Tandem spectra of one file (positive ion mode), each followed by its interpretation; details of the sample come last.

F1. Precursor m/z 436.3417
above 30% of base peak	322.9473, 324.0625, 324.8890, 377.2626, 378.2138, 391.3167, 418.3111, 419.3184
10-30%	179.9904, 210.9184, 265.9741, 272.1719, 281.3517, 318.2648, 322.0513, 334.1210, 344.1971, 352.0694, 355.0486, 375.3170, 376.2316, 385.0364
Tentative composition C26H46NO4+. This scan alone may not settle the call. Eluted at 5178 s.

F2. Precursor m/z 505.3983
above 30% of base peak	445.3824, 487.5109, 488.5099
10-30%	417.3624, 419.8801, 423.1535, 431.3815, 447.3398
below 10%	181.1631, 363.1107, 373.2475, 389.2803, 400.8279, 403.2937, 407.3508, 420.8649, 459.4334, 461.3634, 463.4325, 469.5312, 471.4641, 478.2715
Tentative composition C30H53N2O4+. This scan alone may not settle the call. Eluted at 5143 s.

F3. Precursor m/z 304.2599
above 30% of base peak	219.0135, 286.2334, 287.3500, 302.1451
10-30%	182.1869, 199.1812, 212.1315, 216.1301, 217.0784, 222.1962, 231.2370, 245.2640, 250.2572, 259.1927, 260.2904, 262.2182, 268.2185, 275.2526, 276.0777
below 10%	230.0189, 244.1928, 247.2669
Composition C18H35NNaO+; not identified further. This ion alone may not settle the call. Eluted at 5177 s.

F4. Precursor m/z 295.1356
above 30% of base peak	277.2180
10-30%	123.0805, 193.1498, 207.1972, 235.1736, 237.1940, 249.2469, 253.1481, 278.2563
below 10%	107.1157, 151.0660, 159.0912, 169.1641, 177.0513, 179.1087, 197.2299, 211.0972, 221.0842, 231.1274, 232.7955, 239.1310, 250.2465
Low-mass fragments fit 123.0805 C8H11O+. Eluted at 5169 s.

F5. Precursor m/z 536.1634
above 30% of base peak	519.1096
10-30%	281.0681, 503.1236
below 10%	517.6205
Likely siloxane background ion. This scan alone may not settle the call. Eluted at 5155 s.

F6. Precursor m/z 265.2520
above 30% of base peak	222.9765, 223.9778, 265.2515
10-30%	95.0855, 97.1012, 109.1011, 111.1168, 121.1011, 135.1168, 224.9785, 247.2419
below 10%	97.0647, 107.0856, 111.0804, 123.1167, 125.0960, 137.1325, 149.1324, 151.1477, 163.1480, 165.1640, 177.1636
Composition C18H33O+; not identified further. Eluted at 5145 s.

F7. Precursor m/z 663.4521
above 30% of base peak	495.2647 [C30H40O4P+ (loss of C12H24)], 551.3277 [C34H48O4P+ (loss of C8H16)]
10-30%	439.2026 [C26H32O4P+], 607.3897 [C38H56O4P+ (loss of C4H8)]
Likely Tris(2,4-di-tert-butylphenyl)phosphate, CC(C)(C)c1ccc(OP(=O)(Oc2ccc(C(C)(C)C)cc2C(C)(C)C)Oc2ccc(C(C)(C)C)cc2C(C)(C)C)c(C(C)(C)C)c1 (C42H63O4P, [M+H]+). Eluted at 5173 s.
Possible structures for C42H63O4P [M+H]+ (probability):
  Tris(2,4-di-tert-butylphenyl)phosphate, CC(C)(C)c1ccc(OP(=O)(Oc2ccc(C(C)(C)C)cc2C(C)(C)C)Oc2ccc(C(C)(C)C)cc2C(C)(C)C)c(C(C)(C)C)c1, p=0.80
  tris(3,5-ditert-butylphenyl) phosphate, CC(C)(C)c1cc(OP(=O)(Oc2cc(C(C)(C)C)cc(C(C)(C)C)c2)Oc2cc(C(C)(C)C)cc(C(C)(C)C)c2)cc(C(C)(C)C)c1, p=0.04
  other, p=0.16

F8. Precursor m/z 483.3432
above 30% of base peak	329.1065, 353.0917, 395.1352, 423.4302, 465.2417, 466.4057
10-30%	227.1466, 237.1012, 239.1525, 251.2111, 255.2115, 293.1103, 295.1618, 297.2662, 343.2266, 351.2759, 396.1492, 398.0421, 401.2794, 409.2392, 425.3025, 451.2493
Tentative composition C29H48NaO4+. This scan alone may not settle the call. Eluted at 5161 s.

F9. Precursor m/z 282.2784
above 30% of base peak	247.2418 [C18H31+ (loss of H2O + NH3)], 265.2523 [C18H33O+ (loss of NH3)], 282.2789 [precursor]
10-30%	95.0855 [C7H11+ (loss of C11H25NO)], 97.1012 [C7H13+ (loss of C11H23NO)], 111.1168 [C8H15+ (loss of C10H21NO)], 114.0912 [C6H12NO+ (loss of C12H24)], 135.1167 [C10H15+ (loss of C8H21NO)], 149.1324 [C11H17+ (loss of C7H19NO)]
below 10%	100.0756 [C5H10NO+ (loss of C13H26)], 109.1011 [C8H13+ (loss of C10H23NO)], 111.0804 [C7H11O+ (loss of C11H25N)], 121.1011 [C9H13+ (loss of C9H23NO)], 123.1167 [C9H15+ (loss of C9H21NO)], 125.0960 [C8H13O+ (loss of C10H23N)], 128.1068 [C7H14NO+ (loss of C11H22)], 139.1115 [C9H15O+ (loss of C9H21N)], 142.1224 [C8H16NO+ (loss of C10H20)], 156.1381 [C9H18NO+ (loss of C9H18)], 163.1479, 177.1636, 191.1791
A weak lead: FA 18:1 amide, C18H35NO, [M+H]+. Eluted at 5191 s.

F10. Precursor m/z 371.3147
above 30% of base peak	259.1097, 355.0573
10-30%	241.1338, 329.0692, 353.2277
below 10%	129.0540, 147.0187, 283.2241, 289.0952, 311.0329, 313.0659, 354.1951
Composition C22H43O4+; not identified further. This scan alone may not settle the call. Much of the strong signal is not assigned to this ion. Eluted at 5164 s.

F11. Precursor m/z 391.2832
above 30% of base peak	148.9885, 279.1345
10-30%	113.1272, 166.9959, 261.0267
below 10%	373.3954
Tentative composition C24H39O4+. This scan alone may not settle the call. Much of the strong signal is not assigned to this ion. Eluted at 5149 s.

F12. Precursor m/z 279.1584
above 30% of base peak	95.0854 [C7H11+ (loss of C9H12O4)], 149.0231 [C8H5O3+ (loss of C8H18O)], 261.2216
10-30%	121.1012 [C9H13+ (loss of C7H10O4)], 122.9616, 123.1171 [C9H15+ (loss of C7H8O4)], 135.1167 [C10H15+ (loss of C6H8O4)], 137.0954 [C9H13O+ (loss of C7H10O3)], 139.1113 [C9H15O+ (loss of C7H8O3)], 147.1181, 184.2129, 185.9789, 191.1046, 223.1705, 243.2127, 261.1441, 262.2228
Likely formula C16H22O4 ([M+H]+, ion C16H23O4+). Eluted at 5189 s.
Possible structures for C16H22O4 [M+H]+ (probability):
  Dibutyl phthalate, CCCCOC(=O)c1ccccc1C(=O)OCCCC, p=0.09
  Octyl hydrogen phthalate, CCCCCCCCOC(=O)c1ccccc1C(=O)O, p=0.03
  Diisobutyl phthalate, CC(C)COC(=O)c1ccccc1C(=O)OCC(C)C, p=0.03
  other, p=0.85

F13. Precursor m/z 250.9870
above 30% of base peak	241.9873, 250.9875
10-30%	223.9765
Likely inorganic or metal-containing ion. Eluted at 5162 s.

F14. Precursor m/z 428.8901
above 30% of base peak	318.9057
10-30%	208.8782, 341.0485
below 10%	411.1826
Composition C9H16Cl6O4P+; not identified further. This scan alone may not settle the call. Much of the strong signal is not assigned to this ion. Eluted at 5154 s.

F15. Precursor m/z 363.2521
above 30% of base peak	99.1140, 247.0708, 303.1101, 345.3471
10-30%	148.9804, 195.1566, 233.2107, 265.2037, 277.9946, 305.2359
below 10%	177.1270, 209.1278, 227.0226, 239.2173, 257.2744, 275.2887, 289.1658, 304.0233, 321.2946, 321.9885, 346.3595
Tentative composition C22H35O4+. Much of the strong signal is not assigned to this ion. Eluted at 5180 s.

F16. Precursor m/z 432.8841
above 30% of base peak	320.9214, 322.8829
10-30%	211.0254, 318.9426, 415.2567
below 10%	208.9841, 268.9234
Likely inorganic or metal-containing ion. This scan alone may not settle the call. Eluted at 5145 s.

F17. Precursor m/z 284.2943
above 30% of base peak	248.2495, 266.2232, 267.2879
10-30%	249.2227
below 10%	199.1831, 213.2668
Tentative composition C18H38NO+. Eluted at 5193 s.

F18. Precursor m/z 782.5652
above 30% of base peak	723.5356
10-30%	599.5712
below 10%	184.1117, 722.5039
Tentative composition C42H82NNaO8P+. This ion alone may not settle the call. Eluted at 5172 s.

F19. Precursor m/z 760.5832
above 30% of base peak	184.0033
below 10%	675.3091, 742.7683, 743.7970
Composition C42H83NO8P+; not identified further. Eluted at 5176 s.

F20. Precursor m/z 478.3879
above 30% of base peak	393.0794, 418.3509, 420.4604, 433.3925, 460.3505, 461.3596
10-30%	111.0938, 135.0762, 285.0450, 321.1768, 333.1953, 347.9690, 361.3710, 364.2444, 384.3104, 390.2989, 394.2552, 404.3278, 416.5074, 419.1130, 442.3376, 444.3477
Tentative composition C29H52NO4+. Eluted at 5183 s.

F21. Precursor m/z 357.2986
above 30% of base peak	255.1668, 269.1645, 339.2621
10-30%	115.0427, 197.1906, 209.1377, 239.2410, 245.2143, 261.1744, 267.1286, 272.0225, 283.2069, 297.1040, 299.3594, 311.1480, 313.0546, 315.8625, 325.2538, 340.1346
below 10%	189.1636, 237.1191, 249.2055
Tentative composition C21H41O4+. Much of the strong signal is not assigned to this ion. Eluted at 5147 s.

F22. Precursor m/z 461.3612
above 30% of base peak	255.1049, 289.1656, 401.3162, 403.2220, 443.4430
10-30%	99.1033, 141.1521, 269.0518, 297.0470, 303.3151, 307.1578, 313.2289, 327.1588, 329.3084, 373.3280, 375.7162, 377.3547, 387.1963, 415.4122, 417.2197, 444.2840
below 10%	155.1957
Tentative composition C29H49O4+. This ion alone may not settle the call. Much of the strong signal is not assigned to this ion. Eluted at 5152 s.

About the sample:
Species: Mus musculus
Instrument: LTQ Orbitrap Velos
Material: brain cortex
Extract: MPLEx chloroform/methanol, lipid phase
Time: 1 days
Method: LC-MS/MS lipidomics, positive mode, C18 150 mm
Treatment: mock (PBS)
Strain: C57BL/6J
Title: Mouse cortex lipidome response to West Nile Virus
Tags: omics, lipidomics, WNV
